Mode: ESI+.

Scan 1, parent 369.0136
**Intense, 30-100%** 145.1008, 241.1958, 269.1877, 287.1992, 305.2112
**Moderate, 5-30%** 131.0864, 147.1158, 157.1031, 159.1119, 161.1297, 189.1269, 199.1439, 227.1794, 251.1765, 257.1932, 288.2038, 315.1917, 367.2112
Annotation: Small ions: 145.1008 C11H13+, 131.0864 C10H11+. Elutes at 227 s.

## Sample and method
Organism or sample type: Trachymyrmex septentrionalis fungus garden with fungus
Mass spectrometer: maXis
Study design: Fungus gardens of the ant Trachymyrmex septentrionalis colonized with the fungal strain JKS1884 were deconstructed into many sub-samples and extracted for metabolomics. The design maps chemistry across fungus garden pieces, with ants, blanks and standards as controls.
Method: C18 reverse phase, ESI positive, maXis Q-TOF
Extract: dichloromethane-methanol 2:1
Material: fungus garden
Strain: JKS1884
Project: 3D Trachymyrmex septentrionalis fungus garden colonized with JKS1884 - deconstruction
